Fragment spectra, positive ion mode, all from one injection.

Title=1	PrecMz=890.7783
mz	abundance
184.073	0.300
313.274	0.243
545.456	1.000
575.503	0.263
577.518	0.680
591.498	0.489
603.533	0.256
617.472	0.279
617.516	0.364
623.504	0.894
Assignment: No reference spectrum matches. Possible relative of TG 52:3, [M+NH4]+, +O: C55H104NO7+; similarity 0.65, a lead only. No confident formula. Retention time: 4088 s.

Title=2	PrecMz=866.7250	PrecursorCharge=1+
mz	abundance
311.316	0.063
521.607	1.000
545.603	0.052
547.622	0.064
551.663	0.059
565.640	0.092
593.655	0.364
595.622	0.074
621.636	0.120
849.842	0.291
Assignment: The ion is C55H96NO6+. A better scan would help confirm this. Retention time: 4092 s.

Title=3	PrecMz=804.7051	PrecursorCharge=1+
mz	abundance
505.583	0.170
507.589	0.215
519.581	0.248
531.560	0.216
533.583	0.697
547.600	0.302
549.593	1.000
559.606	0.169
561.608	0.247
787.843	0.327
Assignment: Best ion formula, uncertain: C50H94NO6+. Retention time: 4097 s.

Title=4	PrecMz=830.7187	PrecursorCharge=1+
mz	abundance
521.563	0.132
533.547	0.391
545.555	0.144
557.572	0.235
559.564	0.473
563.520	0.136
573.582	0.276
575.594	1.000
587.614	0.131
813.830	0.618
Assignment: Best ion formula, uncertain: C52H96NO6+. A better scan would help confirm this. Retention time: 4109 s.

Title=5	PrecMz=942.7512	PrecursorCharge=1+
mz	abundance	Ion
311.318	0.133
313.332	0.189
597.658	1.000
621.689	0.367	C43H89O+
623.669	0.858	C42H87O2+
669.654	0.174	C46H85O2+
671.657	0.082
882.844	0.077
924.949	0.081
925.942	0.541
Assignment: Best ion formula, uncertain: C61H100NO6+. Retention time: 4110 s.

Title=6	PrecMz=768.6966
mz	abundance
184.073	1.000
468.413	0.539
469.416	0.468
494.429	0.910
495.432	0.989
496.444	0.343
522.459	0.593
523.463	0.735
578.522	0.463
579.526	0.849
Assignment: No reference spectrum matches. No confident formula. Retention time: 4111 s.

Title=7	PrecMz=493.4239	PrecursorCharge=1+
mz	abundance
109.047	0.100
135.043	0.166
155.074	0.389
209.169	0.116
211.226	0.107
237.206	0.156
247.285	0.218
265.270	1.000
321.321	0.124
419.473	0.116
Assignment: The ion is C31H57O4+. A better scan would help confirm this. Some main peaks are unassigned, so the spectrum may be mixed. Retention time: 4113 s.

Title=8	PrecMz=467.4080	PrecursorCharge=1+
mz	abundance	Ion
95.085	1.000	C7H11+
97.101	0.133	C7H13+
109.101	0.363	C8H13+
111.116	0.039
123.117	0.151	C9H15+
127.111	0.030
137.132	0.220	C10H17+
155.143	0.401	C10H19O+
239.237	0.077	C16H31O+
467.409	0.337	precursor
Assignment: Best ion formula, uncertain: C29H55O4+. Likely class: Glycerolipids. Retention time: 4113 s.

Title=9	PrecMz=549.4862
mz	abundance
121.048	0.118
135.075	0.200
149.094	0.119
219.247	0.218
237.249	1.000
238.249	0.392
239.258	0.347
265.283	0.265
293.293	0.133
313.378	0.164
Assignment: The ion is C35H65O4+. A better scan would help confirm this. Some main peaks are unassigned, so the spectrum may be mixed. Retention time: 4118 s.

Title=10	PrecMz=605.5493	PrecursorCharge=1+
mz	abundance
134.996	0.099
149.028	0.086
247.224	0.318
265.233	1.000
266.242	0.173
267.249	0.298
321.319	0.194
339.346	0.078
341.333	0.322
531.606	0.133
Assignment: The ion is C39H73O4+. A better scan would help confirm this. Some main peaks are unassigned, so the spectrum may be mixed. Retention time: 4120 s.

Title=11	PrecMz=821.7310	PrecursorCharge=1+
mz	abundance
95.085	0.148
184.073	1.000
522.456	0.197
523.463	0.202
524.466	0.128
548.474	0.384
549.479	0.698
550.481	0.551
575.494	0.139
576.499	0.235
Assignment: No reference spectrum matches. No confident formula. Low-mass fragments fit 95.085 C7H11+. Retention time: 4125 s.

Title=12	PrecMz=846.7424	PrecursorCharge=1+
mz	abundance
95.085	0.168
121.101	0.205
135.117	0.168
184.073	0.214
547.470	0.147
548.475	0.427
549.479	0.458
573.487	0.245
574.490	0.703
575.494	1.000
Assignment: Best ion formula, uncertain: C53H98NO6+. What was isolated is the M+2 isotope of that ion. Retention time: 4130 s.

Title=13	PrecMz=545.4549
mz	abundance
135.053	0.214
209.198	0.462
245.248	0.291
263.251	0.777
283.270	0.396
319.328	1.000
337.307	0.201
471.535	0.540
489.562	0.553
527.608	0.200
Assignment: The ion is C35H61O4+. A better scan would help confirm this. Some main peaks are unassigned, so the spectrum may be mixed. Retention time: 4134 s.

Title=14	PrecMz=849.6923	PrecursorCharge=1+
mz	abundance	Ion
547.650	0.075
567.595	0.096
569.619	0.628
573.628	0.100
595.637	1.000	C40H83O2+
596.640	0.022
621.633	0.159
623.666	0.081	C42H87O2+
832.933	0.024
Assignment: Best ion formula, uncertain: C53H94NaO6+. Retention time: 4137 s.

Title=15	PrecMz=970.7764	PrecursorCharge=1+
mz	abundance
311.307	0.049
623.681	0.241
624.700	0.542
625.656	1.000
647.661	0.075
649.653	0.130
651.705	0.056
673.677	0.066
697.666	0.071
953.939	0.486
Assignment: Best ion formula, uncertain: C63H102NO6+. What was isolated is the M+2 isotope of that ion. Retention time: 4140 s.

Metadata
Sample origin: Papio anubis
Instrument: LTQ Orbitrap Velos (Thermo Scientific)
Material: fetal cardiac tissue
Title: MetaboLights MTBLS426 - GNPS Sexual dimorphism in the fetal cardiac response to maternal nutrient restriction.
Keywords: Papio anubis
